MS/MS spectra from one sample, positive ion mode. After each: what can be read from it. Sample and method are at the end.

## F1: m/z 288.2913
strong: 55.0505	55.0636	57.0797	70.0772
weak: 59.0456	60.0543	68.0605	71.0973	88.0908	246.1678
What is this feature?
Tentative composition C17H38NO2+. This scan alone may not settle the call. Some main peaks are unassigned, so the spectrum may be mixed. It comes off at 2.0 min.

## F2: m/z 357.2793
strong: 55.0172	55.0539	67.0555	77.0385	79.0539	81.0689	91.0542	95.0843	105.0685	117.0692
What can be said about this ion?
Tentative composition C24H37O2+. (p = 0.56). It comes off at 2.2 min.
Peak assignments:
  55.0172 C3H3O+
  55.0539 C4H7+
  67.0555 C5H7+
  77.0385 C6H5+
  79.0539 C6H7+
  81.0689 C6H9+
  91.0542 C7H7+
  95.0843 C7H11+
  105.0685 C8H9+
  117.0692 C9H9+

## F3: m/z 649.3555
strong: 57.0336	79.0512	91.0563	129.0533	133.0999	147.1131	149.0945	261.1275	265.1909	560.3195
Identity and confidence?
Low-mass fragments fit 57.0336 C3H5O+. Formula: undetermined. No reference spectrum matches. It comes off at 2.0 min.

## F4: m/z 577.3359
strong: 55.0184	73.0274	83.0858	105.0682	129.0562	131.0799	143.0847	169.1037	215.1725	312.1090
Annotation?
Low-mass fragments fit 131.0799 C5H11N2O2+, 83.0858 C6H11+, 73.0274 C3H5O2+, 55.0184 C3H3O+. Formula: undetermined. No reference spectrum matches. It comes off at 1.8 min.

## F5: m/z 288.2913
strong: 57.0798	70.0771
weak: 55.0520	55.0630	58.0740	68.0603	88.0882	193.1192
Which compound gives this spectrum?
Tentative composition C17H38NO2+. This scan alone may not settle the call. Some main peaks are unassigned, so the spectrum may be mixed. It comes off at 2.0 min.

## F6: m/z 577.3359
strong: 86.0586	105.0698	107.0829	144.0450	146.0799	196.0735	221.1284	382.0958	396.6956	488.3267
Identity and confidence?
Low-mass fragments fit 146.0799 C6H12NO3+, 105.0698 C8H9+, 86.0586 C4H8NO+. Formula: undetermined. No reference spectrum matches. It comes off at 1.9 min.

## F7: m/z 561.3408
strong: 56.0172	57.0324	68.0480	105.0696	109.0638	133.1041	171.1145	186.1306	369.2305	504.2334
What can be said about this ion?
Tentative composition C32H49O8+. It comes off at 2.1 min.

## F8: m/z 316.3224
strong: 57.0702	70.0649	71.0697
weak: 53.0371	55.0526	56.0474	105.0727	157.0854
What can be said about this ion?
[M+H]+ of C19H41NO2; a weak lead is 2-[2-hydroxyethyl(pentadecyl)amino]ethanol, CCCCCCCCCCCCCCCN(CCO)CCO or something close to it. (p = 0.54). It comes off at 2.2 min.
Peak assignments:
  53.0371 C4H5+
  55.0526 C4H7+
  57.0702 C4H9+
  70.0649 C4H8N+
Possible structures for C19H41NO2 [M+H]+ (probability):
  2-[2-hydroxyethyl(pentadecyl)amino]ethanol, CCCCCCCCCCCCCCCN(CCO)CCO: 0.54
  not listed: 0.46

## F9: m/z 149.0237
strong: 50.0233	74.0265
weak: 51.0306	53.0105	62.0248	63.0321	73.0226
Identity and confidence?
Tentative composition C8H5O3+. Some main peaks are unassigned, so the spectrum may be mixed. It comes off at 2.0 min.

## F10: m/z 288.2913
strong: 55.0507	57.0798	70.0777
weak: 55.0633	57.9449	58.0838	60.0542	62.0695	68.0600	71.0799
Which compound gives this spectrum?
Tentative composition C17H38NO2+. This scan alone may not settle the call. Some main peaks are unassigned, so the spectrum may be mixed. It comes off at 2.0 min.

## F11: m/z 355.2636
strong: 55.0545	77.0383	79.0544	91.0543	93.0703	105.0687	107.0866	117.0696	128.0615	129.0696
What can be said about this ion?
Low-mass fragments fit 129.0696 C10H9+, 107.0866 C8H11+, 93.0703 C7H9+, 91.0543 C7H7+, 79.0544 C6H7+, 55.0545 C4H7+. Commonly read as 91.0543 (benzyl or tropylium), though other structures fit. Formula candidates: C24H35O2+ (score 0.46, explains 92%). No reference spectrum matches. It comes off at 1.9 min.

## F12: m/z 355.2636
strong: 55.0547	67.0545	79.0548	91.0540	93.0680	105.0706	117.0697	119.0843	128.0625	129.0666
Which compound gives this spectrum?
Low-mass fragments fit 117.0697 C9H9+, 79.0548 C6H7+, 67.0545 C5H7+, 55.0547 C4H7+. Formula: undetermined. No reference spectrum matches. It comes off at 1.9 min.

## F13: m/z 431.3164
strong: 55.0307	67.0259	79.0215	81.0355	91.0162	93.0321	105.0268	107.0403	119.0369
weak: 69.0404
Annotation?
Ion formula C27H43O4+; adduct and structure open. This scan alone may not settle the call. Some main peaks are unassigned, so the spectrum may be mixed. It comes off at 2.2 min.

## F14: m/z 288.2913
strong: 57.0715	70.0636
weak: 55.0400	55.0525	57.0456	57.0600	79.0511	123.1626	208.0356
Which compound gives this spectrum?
Ion formula C17H38NO2+; adduct and structure open. This scan alone may not settle the call. (p = 0.94). It comes off at 2.1 min.
Peak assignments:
  55.0525 C4H7+
  70.0636 C4H8N+

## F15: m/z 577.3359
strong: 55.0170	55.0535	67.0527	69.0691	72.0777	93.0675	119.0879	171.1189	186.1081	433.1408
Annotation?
Low-mass fragments fit 69.0691 C5H9+, 55.0535 C4H7+, 55.0170 C3H3O+. Formula: undetermined. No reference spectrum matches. It comes off at 1.9 min.

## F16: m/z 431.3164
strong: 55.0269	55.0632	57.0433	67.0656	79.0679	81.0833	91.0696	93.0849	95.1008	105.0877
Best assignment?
Ion formula C27H43O4+; adduct and structure open. This scan alone may not settle the call. Some main peaks are unassigned, so the spectrum may be mixed. It comes off at 2.0 min.

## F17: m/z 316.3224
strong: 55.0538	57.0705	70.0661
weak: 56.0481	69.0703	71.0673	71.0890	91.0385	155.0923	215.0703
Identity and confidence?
Ion C19H42NO2+, likely [M+H]+ of C19H41NO2; structure open. (p = 0.74). It comes off at 2.2 min.
Peak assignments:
  55.0538 C4H7+
  56.0481 C3H6N+
  57.0705 C4H9+
  69.0703 C5H9+
  70.0661 C4H8N+
Possible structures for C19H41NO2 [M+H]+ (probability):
  2-[2-hydroxyethyl(pentadecyl)amino]ethanol, CCCCCCCCCCCCCCCN(CCO)CCO: 0.10
  not listed: 0.90

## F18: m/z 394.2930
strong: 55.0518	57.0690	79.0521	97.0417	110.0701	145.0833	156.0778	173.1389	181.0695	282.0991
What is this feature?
Tentative composition C23H40NO4+. Some main peaks are unassigned, so the spectrum may be mixed. It comes off at 2.2 min.

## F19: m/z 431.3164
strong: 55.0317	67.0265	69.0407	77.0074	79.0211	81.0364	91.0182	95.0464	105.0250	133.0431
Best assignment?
Ion formula C27H43O4+; adduct and structure open. This scan alone may not settle the call. Some main peaks are unassigned, so the spectrum may be mixed. It comes off at 2.2 min.

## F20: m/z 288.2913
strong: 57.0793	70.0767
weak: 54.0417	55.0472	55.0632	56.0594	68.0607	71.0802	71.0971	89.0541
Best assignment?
Tentative composition C17H38NO2+. This scan alone may not settle the call. Some main peaks are unassigned, so the spectrum may be mixed. It comes off at 2.0 min.

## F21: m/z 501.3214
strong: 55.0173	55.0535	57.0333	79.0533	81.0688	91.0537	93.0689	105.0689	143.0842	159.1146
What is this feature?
Low-mass fragments fit 57.0333 C3H5O+, 55.0535 C4H7+, 55.0173 C3H3O+. Formula: undetermined. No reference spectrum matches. It comes off at 1.8 min.

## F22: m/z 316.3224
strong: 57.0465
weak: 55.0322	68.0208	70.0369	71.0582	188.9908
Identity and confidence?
Tentative composition C19H42NO2+. This scan alone may not settle the call. Some main peaks are unassigned, so the spectrum may be mixed. It comes off at 2.2 min.

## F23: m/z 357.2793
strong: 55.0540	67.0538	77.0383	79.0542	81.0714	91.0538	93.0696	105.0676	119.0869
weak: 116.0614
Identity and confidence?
Tentative composition C24H37O2+. (p = 0.56). It comes off at 2.2 min.
Peak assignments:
  55.0540 C4H7+
  67.0538 C5H7+
  77.0383 C6H5+
  79.0542 C6H7+
  91.0538 C7H7+
  93.0696 C7H9+

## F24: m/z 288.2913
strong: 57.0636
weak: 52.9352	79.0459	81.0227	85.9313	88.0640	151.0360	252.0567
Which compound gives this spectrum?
Tentative composition C17H38NO2+. This scan alone may not settle the call. Some main peaks are unassigned, so the spectrum may be mixed. It comes off at 2.0 min.

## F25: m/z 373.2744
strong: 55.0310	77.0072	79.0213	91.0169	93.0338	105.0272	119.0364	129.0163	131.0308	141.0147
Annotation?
Ion formula C24H37O3+; adduct and structure open. This scan alone may not settle the call. Some main peaks are unassigned, so the spectrum may be mixed. It comes off at 1.9 min.

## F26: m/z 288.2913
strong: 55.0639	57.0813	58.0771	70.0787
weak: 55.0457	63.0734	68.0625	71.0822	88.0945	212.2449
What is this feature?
Ion formula C17H38NO2+; adduct and structure open. This scan alone may not settle the call. Some main peaks are unassigned, so the spectrum may be mixed. It comes off at 2.0 min.

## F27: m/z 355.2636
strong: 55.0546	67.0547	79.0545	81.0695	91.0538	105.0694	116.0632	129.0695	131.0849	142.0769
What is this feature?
Formula candidates: C21H39O2S+ (score 0.65, explains 97%). If C21H39O2S+: assigned ions: 131.0849 C10H11+, 129.0695 C10H9+, 105.0694 C8H9+, 91.0538 C7H7+, 81.0695 C6H9+, 79.0545 C6H7+, 67.0547 C5H7+, 55.0546 C4H7+. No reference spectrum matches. It comes off at 1.9 min.

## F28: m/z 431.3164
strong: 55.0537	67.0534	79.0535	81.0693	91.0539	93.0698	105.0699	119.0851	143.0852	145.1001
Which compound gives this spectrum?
Ion C27H43O4+, likely [M+H]+ of C27H42O4; structure open. (p = 0.72). It comes off at 2.1 min.
Peak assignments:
  55.0537 C4H7+
  67.0534 C5H7+
  79.0535 C6H7+
  81.0693 C6H9+
  91.0539 C7H7+
  93.0698 C7H9+
  105.0699 C8H9+
  119.0851 C9H11+
  143.0852 C11H11+
  145.1001 C11H13+

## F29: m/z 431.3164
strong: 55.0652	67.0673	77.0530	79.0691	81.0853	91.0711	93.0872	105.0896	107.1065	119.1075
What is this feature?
Ion formula C27H43O4+; adduct and structure open. This scan alone may not settle the call. Some main peaks are unassigned, so the spectrum may be mixed. It comes off at 2.0 min.

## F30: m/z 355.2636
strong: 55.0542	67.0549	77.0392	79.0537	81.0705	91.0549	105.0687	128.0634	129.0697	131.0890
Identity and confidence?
Formula candidates: C21H39O2S+ (score 0.60, explains 92%); C24H35O2+ (score 0.31, explains 83%). If C21H39O2S+: peaks explained: 131.0890 C7H15S+, 129.0697 C10H9+, 105.0687 C8H9+, 91.0549 C7H7+, 81.0705 C6H9+, 79.0537 C6H7+, 77.0392 C6H5+, 67.0549 C5H7+, 55.0542 C4H7+. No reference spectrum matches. It comes off at 1.9 min.

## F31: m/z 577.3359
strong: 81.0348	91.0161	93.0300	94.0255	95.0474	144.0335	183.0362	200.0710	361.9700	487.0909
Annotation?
[M+H]+ of C32H48O9; a weak lead is Oleandrin, COC1CC(OC2CCC3(C)C(CCC4C3CCC3(C)C(C5=CC(=O)OC5)C(OC(C)=O)CC43O)C2)OC(C)C1O or something close to it. It comes off at 1.9 min.

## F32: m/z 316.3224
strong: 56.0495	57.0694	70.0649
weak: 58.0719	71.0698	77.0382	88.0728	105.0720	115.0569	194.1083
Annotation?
[M+H]+ of C19H41NO2; a weak lead is 2-[2-hydroxyethyl(pentadecyl)amino]ethanol, CCCCCCCCCCCCCCCN(CCO)CCO or something close to it. This scan alone may not settle the call. (p = 0.51). It comes off at 2.2 min.
Peak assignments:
  56.0495 C3H6N+
  57.0694 C4H9+
  70.0649 C4H8N+
Possible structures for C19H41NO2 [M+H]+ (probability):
  2-[2-hydroxyethyl(pentadecyl)amino]ethanol, CCCCCCCCCCCCCCCN(CCO)CCO: 0.51
  not listed: 0.49

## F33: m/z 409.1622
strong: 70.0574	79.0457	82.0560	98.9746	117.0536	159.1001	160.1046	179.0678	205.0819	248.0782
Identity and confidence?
Possibly a dimer of the ion at 205.0819. Low-mass fragments fit 117.0536 C5H9O3+. Formula: undetermined. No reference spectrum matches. It comes off at 2.0 min.

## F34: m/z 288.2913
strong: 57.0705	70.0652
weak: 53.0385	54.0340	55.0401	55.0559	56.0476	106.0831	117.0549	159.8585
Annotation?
Tentative composition C17H38NO2+. (p = 0.78). It comes off at 2.0 min.
Peak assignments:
  54.0340 C3H4N+
  57.0705 C4H9+
  70.0652 C4H8N+
Possible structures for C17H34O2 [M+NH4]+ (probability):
  Isopropyl myristate, CCCCCCCCCCCCCC(=O)OC(C)C: 0.14
  7-Methyloctyl octanoate, CCCCCCCC(=O)OCCCCCCC(C)C: 0.06
  Nonyl octanoate, CCCCCCCCCOC(=O)CCCCCCC: 0.05
  octyl 7-methyloctanoate, CCCCCCCCOC(=O)CCCCCC(C)C: 0.05
  not listed: 0.70

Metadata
Species: Antarctic bacteria
Instrument: Agilent QTOF
Study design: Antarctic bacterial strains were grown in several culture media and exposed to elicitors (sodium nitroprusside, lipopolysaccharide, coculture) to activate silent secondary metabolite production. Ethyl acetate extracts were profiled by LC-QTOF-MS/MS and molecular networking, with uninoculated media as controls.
Medium: CGA
Treatment: lipopolysaccharide (LPS)
Study: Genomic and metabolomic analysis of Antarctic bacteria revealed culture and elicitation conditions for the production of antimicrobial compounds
